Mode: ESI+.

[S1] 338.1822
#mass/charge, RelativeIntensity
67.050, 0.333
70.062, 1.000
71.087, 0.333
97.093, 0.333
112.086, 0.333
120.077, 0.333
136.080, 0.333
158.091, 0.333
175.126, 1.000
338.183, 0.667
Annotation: Ion formula probably C15H24N5O4+. Retention time: 370 s.

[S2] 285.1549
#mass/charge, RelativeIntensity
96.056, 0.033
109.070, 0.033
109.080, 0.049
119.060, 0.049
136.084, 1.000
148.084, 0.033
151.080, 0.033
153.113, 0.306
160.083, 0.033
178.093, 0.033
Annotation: Neutral losses: C5H8O4 to 153.113. Ranked ion formulas (unconfirmed): C12H21N4O4+ (score 0.33, explains 63%). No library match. Retention time: 370 s.

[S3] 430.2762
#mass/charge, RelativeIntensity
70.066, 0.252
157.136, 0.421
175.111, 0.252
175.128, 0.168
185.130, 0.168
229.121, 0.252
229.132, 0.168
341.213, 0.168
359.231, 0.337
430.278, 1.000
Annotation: Fragments with one fitting formula: 70.066 C4H8N+. Possible markers: 70.066 (proline immonium). No formula scored well. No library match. Retention time: 368 s.

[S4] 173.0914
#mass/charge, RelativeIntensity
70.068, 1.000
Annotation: Likely formula C7H12N2O3 ([M+H]+, ion C7H13N2O3+). Some main peaks are unassigned, so the spectrum may be mixed. Retention time: 360 s.

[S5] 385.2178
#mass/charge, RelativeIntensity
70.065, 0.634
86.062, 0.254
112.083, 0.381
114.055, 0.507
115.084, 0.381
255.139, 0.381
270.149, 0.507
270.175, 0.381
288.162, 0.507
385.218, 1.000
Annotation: Fragments with one fitting formula: 114.055 C5H8NO2+, 70.065 C4H8N+. Possible markers: 70.065 (proline immonium). No formula scored well. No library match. Retention time: 368 s.

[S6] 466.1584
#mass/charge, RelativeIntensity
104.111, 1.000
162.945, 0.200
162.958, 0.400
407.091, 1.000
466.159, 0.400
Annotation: Ion formula probably C17H34KNO9P+. Another ion of the same compound would help confirm this. Some main peaks are unassigned, so the spectrum may be mixed. Retention time: 362 s.

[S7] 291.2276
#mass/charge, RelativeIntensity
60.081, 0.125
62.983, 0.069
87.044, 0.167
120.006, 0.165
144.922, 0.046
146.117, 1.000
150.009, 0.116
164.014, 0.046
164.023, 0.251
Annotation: Possibly a dimer of the ion at 146.117. Fragments with one fitting formula: 87.044 C4H7O2+, 60.081 C3H10N+. Ranked ion formulas (unconfirmed): C14H31N2O4+ (score 0.17, explains 49%). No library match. Retention time: 365 s.

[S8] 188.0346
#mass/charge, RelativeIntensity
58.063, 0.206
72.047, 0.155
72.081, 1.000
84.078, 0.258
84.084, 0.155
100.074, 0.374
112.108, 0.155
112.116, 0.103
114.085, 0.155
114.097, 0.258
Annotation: Ion formula C5H11NNaO3S+; adduct and structure open. Another ion of the same compound would help confirm this. Some main peaks are unassigned, so the spectrum may be mixed. Retention time: 363 s.

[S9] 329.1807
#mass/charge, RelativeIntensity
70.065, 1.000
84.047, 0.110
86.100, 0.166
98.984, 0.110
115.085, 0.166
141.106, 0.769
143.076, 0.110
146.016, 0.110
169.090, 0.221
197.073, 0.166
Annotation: Fragments with one fitting formula: 115.085 C5H11N2O+, 70.065 C4H8N+. Possible markers: 70.065 (proline immonium). No formula scored well. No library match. Retention time: 362 s.

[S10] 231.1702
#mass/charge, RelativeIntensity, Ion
60.080, 0.305, C3H10N+ protonated trimethylamine
67.055, 0.063, C5H7+
72.043, 0.061, 
84.082, 1.000, C5H10N+
85.067, 0.105, 
86.096, 0.173, C5H12N+
126.086, 0.216, 
128.109, 0.100, 
130.086, 0.667, C6H12NO2+
231.170, 0.248, C11H23N2O3+ (precursor)
Annotation: Likely (5-acetamido-5-carboxypentyl)-trimethylazanium, CC(=O)NC(CCCC[N+](C)(C)C)C(=O)O (C11H23N2O3, [M]+). Class: Carboxylic acids and derivatives. (p = 0.74). Retention time: 363 s.
Ranked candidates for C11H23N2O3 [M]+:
- (5-acetamido-5-carboxypentyl)-trimethylazanium, CC(=O)NC(CCCC[N+](C)(C)C)C(=O)O 74%
- other 26%

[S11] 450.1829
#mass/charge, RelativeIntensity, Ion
70.063, 0.136, 
86.096, 0.272, C5H12N+
104.103, 0.543, 
171.093, 0.136, 
211.114, 0.136, 
223.093, 0.136, C10H16NaO4+
267.100, 0.272, 
267.121, 0.543, 
391.110, 1.000, C14H25NaO9P+ (C3H9N lost)
450.185, 0.408, C17H34NNaO9P+ (precursor)
Annotation: A weak lead: LPC 9:1;O2, C17H34NO9P, [M+Na]+. (p = 0.52). Retention time: 363 s.

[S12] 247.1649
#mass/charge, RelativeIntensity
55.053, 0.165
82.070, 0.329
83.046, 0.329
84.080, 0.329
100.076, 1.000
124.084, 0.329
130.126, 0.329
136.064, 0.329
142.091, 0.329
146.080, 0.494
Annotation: Ion formula probably C11H23N2O4+. This scan alone may not settle the call. Retention time: 369 s.

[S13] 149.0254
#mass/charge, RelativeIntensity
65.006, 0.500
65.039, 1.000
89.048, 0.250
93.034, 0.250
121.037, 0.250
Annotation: No formula scored well. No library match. The spectrum may be mixed. Retention time: 367 s.

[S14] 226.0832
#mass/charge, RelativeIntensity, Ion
71.069, 0.333, 
86.096, 1.000, C5H12N+
98.986, 0.333, 
122.975, 0.333, 
125.000, 1.000, C2H6O4P+
166.056, 0.667, 
167.005, 0.667, 
167.012, 0.333, 
226.085, 0.333, C7H17NO5P+ (precursor)
Annotation: Ion formula probably C7H17NO5P+. (p = 0.76). Retention time: 371 s.
Ranked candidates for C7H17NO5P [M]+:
- 2-[acetyloxy(hydroxy)phosphoryl]oxyethyl-trimethylazanium, CC(=O)OP(=O)(O)OCC[N+](C)(C)C 18%
- other 82%

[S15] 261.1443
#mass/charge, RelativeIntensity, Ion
56.048, 0.041, 
69.067, 0.089, 
84.043, 0.625, C4H6NO+
86.096, 1.000, C5H12N+
102.051, 0.033, 
130.054, 0.134, 
132.104, 0.150, 
170.115, 0.042, 
198.114, 0.128, 
Annotation: [M+H]+ of C11H20N2O5; probably gamma-Glutamylleucine, CC(C)CC(NC(=O)CCC(N)C(=O)O)C(=O)O or a near isomer. Class: Carboxylic acids and derivatives. This scan alone may not settle the call. (p = 0.85). Retention time: 362 s.
Ranked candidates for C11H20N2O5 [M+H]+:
- gamma-Glutamylleucine, CC(C)CC(NC(=O)CCC(N)C(=O)O)C(=O)O 43%
- gamma-Glu-Ile, CCC(C)C(NC(=O)CCC(N)C(=O)O)C(=O)O 4%
- CC(C)CC(NC(CCC(N)=O)C(=O)O)C(=O)O 3%
- Glu-Leu, CC(C)CC(NC(=O)C(N)CCC(=O)O)C(=O)O 3%
- other 47%

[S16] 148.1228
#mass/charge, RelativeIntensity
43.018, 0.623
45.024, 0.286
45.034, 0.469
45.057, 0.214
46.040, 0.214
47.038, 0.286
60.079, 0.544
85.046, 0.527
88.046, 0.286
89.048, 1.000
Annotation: No formula scored well. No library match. The spectrum may be mixed. Retention time: 365 s.

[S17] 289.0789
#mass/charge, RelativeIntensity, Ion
74.060, 1.000, C3H8NO+
84.077, 1.000, 
110.058, 1.000, 
120.043, 1.000, 
120.060, 1.000, 
120.069, 1.000, 
170.007, 1.000, 
Annotation: Tentatively Aminobenzoyl-glutamate, Nc1ccc(C(=O)NC(CCC(=O)O)C(=O)O)cc1 (C12H14N2O5, [M+Na]+). (p = 0.64). Retention time: 366 s.
Ranked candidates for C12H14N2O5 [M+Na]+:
- Aminobenzoyl-glutamate, Nc1ccc(C(=O)NC(CCC(=O)O)C(=O)O)cc1 64%
- other 36%

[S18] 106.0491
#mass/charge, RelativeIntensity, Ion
42.035, 0.729, 
43.017, 0.045, C2H3O+ (CH5NO2 lost)
60.044, 1.000, C2H6NO+ (CH2O2 lost)
Annotation: Likely SERINE, NC(CO)C(=O)O (C3H7NO3, [M+H]+). Class: Carboxylic acids and derivatives. (p = 0.78). Retention time: 371 s.
Ranked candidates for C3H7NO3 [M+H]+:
- SERINE, NC(CO)C(=O)O 78%
- other 22%

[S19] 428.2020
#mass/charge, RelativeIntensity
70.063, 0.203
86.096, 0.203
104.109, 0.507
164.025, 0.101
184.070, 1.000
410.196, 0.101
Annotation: Ion formula probably C17H35NO9P+. Another ion of the same compound would help confirm this. Retention time: 363 s.

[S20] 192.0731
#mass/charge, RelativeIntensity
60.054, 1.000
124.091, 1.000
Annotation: Ion formula C7H11N3NaO2+; adduct and structure open. Another ion of the same compound would help confirm this. Some main peaks are unassigned, so the spectrum may be mixed. Retention time: 361 s.

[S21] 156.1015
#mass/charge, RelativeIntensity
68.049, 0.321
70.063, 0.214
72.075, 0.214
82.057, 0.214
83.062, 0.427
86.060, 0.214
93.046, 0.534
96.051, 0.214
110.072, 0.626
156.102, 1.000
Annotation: Ion formula probably C8H14NO2+. The call may need more than this one scan. Some main peaks are unassigned, so the spectrum may be mixed. Retention time: 371 s.

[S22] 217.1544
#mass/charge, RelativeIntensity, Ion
43.019, 0.040, 
67.050, 0.053, 
84.079, 1.000, C5H10N+
85.068, 0.040, 
86.099, 0.111, 
98.096, 0.040, C6H12N+
114.130, 0.131, 
130.086, 0.166, C6H12NO2+ (C4H9NO lost)
130.120, 0.130, 
175.137, 0.067, 
Annotation: Ion formula probably C10H21N2O3+. The call may need more than this one scan. (p = 0.83). Retention time: 370 s.
Ranked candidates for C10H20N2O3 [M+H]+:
- N2-acetyl,N6,N6-dimethyllysine, CC(=O)NC(CCCCN(C)C)C(=O)O 50%
- other 50%

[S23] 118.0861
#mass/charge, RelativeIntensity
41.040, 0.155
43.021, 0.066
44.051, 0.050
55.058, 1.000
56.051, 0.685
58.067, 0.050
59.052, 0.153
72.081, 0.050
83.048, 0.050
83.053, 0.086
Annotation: Ion formula C5H12NO2+; adduct and structure open. This scan alone may not settle the call. Some main peaks are unassigned, so the spectrum may be mixed. Retention time: 369 s.

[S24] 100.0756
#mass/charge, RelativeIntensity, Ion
55.055, 0.500, C4H7+ (CH3NO lost)
56.050, 1.000, C3H6N+ (C2H4O lost)
Annotation: Ion formula C5H10NO+; adduct and structure open. (p = 1.00). Retention time: 371 s.

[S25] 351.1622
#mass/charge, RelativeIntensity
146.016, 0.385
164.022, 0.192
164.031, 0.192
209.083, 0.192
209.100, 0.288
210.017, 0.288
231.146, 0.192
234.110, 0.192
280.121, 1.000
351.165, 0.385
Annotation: Ion formula C14H24N4NaO5+; adduct and structure open. Another ion of the same compound would help confirm this. Retention time: 361 s.

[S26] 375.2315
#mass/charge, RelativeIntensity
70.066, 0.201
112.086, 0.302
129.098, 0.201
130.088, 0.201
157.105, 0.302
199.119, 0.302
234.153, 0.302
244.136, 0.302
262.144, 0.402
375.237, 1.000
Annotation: Fragments with one fitting formula: 70.066 C4H8N+. Possible markers: 70.066 (proline immonium). No formula scored well. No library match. Retention time: 361 s.

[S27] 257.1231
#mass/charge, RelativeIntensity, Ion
83.060, 0.400, C4H7N2+
93.044, 0.400, C5H5N2+
110.073, 1.000, 
Annotation: Likely formula C10H16N4O4 ([M+H]+, ion C10H17N4O4+). Class: Carboxylic acids and derivatives. (p = 0.98). Retention time: 368 s.
Ranked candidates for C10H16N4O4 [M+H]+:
- Histidylthreonine, CC(O)C(NC(=O)C(N)Cc1c[nH]cn1)C(=O)O 42%
- Thr-His, CC(O)C(N)C(=O)NC(Cc1cnc[nH]1)C(=O)O 7%
- other 51%

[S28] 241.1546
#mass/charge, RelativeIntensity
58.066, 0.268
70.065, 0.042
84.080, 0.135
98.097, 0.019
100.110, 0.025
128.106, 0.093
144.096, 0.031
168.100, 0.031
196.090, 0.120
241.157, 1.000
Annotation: Fragments with one fitting formula: 98.097 C6H12N+, 84.080 C5H10N+, 70.065 C4H8N+, 58.066 C3H8N+. Possible markers: 84.080 (lysine or pipecolate immonium), 70.065 (proline immonium). No formula scored well. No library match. Retention time: 363 s.

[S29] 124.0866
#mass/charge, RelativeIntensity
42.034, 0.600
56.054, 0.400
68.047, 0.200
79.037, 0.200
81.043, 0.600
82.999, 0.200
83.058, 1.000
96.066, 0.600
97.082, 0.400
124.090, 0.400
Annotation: Ion formula C6H10N3+; adduct and structure open. This scan alone may not settle the call. Some main peaks are unassigned, so the spectrum may be mixed. Retention time: 370 s.

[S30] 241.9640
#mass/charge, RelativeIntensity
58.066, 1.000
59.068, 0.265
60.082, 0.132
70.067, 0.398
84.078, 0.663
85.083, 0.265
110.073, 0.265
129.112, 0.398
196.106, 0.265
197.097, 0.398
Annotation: No formula scored well. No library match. The spectrum may be mixed. Retention time: 362 s.

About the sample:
Source: Homo sapiens
Mass spectrometer: ABI Sciex 6600 TripleTOF
Sample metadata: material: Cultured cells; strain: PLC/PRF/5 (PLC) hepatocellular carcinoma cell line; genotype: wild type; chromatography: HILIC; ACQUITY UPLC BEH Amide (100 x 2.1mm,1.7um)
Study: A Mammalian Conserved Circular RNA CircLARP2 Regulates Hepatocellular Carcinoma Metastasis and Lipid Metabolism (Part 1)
